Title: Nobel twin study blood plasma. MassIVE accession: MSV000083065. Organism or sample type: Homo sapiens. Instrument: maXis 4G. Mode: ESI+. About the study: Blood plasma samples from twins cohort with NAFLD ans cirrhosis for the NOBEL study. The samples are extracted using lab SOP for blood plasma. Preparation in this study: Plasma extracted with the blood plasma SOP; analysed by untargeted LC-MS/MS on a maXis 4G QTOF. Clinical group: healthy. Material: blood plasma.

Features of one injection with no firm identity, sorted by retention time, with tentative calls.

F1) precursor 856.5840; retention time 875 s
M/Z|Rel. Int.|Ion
856.585|1000|C48H84NNaO8P+ (precursor)
673.516|284|
146.982|166|C2H5NaO4P+
559.519|154|
184.075|140|C12H10NO+
674.510|138|
797.505|135|C45H75NaO8P+
798.516|112|C45H76NaO8P+•
651.529|90|
469.272|74|
653.523|63|
854.678|63|
790.568|56|C44H82NNaO7P+
86.097|52|C5H12N+
673.459|50|
117.067|49|
792.600|48|
293.985|46|
731.505|46|
794.565|44|
371.181|43|
799.535|42|
552.331|39|
835.671|38|
854.452|37|
201.008|36|
337.139|36|C12H27NaO7P+
343.170|36|C24H23O2+
850.627|36|
800.560|35|
129.068|35|
133.098|35|
785.633|35|
101.069|33|
201.161|33|
502.330|33|
Result: A weak lead: PC O-40:7;O, C48H84NO8P, [M+Na]+.

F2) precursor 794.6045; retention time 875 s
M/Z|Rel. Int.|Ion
184.073|1000|C5H15NO4P+
794.607|162|C46H85NO7P+ (precursor)
791.576|114|
792.582|106|
790.573|98|
124.997|80|
146.981|64|
185.077|58|
732.516|36|
166.064|31|
Result: Best ion formula, uncertain: C46H85NO7P+.

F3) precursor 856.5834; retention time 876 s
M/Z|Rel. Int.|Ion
856.584|1000|C48H84NNaO8P+ (precursor)
146.983|491|
673.517|271|
674.516|186|
184.075|111|C12H10NO+
797.505|85|C45H75NaO8P+
469.275|77|
129.070|71|C10H9+
651.548|66|
798.512|49|
798.551|48|
675.498|48|
834.603|43|
652.542|42|
308.301|38|
354.146|37|
121.102|36|
198.845|36|
104.109|35|
148.987|35|
85.099|34|
120.012|33|
133.103|33|
205.961|33|
275.969|33|
633.258|33|
650.814|33|
799.556|32|
443.253|32|C21H41NaO6P+
799.524|32|C45H77NaO8P+
572.298|31|
186.132|30|
559.521|30|
603.555|30|
551.315|29|C30H48O7P+
241.956|28|
Result: Best ion formula, uncertain: C48H84NNaO8P+. Likely class: Glycerophospholipids.

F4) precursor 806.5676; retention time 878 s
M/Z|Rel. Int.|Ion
184.074|1000|C5H15NO4P+
806.568|490|C46H81NO8P+ (precursor)
146.982|421|
623.504|124|
86.098|123|
601.521|74|C39H69O4+
603.535|71|C39H71O4+
125.000|65|C2H6O4P+
185.077|62|
625.515|56|
747.492|51|C43H72O8P+
624.503|46|
802.541|46|
749.505|43|
804.554|43|
164.992|30|
Result: Likely formula C46H80NO8P ([M+H]+, ion C46H81NO8P+).

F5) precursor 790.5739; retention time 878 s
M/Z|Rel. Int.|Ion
184.074|1000|C5H15NO4P+
786.601|158|
787.607|132|
185.077|93|
790.571|85|C46H81NO7P+ (precursor)
124.999|69|C2H6O4P+
146.982|46|
86.096|44|C5H12N+
788.609|38|
731.499|31|
Result: Likely formula C46H80NO7P ([M+H]+, ion C46H81NO7P+).

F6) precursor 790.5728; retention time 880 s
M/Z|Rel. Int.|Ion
184.073|1000|C5H15NO4P+
786.599|136|
787.603|126|
790.575|117|C46H81NO7P+ (precursor)
185.077|100|
125.000|81|C2H6O4P+
146.982|77|
86.096|59|C5H12N+
788.609|51|
731.495|33|
Result: Likely formula C46H80NO7P ([M+H]+, ion C46H81NO7P+).

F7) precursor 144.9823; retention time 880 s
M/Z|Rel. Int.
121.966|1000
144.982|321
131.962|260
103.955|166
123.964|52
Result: Best ion formula, uncertain: C5H2N2NaS+. This spectrum alone may not be enough to confirm it. Some main peaks are unassigned, so the spectrum may be mixed.

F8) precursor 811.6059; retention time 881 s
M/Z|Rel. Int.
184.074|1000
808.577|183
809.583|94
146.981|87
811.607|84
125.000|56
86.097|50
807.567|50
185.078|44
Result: Probably PC 38:4, C46H84NO8P, as [M+H]+. The selected precursor is its M+1 isotope peak.

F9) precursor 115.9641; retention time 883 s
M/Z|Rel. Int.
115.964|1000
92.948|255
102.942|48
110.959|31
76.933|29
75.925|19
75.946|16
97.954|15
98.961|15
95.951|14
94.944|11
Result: Likely inorganic or metal-containing ion.

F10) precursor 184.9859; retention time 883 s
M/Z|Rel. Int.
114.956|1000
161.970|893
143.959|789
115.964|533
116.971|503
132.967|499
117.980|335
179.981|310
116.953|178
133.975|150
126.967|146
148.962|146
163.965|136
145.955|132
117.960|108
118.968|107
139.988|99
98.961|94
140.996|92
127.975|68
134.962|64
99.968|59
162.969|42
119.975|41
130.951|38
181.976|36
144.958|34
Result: Likely inorganic or metal-containing ion.

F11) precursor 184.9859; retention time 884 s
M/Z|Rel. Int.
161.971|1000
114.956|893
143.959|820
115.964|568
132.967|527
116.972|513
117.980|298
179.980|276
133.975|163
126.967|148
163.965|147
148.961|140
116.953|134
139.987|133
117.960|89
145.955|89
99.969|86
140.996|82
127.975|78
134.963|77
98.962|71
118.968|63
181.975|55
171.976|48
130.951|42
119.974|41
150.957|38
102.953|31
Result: Likely inorganic or metal-containing ion.

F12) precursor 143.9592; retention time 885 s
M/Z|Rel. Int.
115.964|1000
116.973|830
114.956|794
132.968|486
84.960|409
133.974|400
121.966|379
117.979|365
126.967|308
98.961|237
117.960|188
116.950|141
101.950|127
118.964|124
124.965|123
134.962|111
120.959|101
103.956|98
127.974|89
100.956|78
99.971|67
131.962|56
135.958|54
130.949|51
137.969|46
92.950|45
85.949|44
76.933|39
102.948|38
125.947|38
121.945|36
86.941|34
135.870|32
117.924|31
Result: Likely inorganic or metal-containing ion.

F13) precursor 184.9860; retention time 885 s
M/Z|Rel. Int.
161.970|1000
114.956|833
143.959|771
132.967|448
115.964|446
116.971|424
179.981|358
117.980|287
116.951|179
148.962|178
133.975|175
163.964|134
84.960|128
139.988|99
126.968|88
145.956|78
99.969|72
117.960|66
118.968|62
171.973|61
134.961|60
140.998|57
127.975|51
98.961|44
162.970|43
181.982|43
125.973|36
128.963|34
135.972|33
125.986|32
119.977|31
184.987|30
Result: Likely inorganic or metal-containing ion.

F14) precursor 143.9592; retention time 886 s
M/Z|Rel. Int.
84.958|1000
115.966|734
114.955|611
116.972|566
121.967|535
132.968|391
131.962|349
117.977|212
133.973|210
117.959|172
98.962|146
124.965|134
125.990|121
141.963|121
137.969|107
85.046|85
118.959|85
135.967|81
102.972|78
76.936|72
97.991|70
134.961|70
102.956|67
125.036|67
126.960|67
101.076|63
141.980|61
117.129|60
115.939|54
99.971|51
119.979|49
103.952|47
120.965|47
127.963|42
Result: Likely inorganic or metal-containing ion.

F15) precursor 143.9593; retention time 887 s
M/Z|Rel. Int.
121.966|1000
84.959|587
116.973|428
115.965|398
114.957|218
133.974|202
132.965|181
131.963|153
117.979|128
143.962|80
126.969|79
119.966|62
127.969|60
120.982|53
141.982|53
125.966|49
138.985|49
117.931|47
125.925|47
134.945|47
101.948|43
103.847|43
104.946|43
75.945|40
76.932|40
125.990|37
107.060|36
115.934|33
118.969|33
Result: Likely inorganic or metal-containing ion.

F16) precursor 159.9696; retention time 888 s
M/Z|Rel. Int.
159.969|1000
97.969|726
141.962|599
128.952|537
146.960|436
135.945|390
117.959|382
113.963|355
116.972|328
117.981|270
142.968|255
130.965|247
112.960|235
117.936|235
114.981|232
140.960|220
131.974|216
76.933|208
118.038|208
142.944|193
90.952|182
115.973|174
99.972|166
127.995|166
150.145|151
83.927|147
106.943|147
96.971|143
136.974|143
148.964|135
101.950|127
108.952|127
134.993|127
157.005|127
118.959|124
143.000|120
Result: Likely inorganic or metal-containing ion.
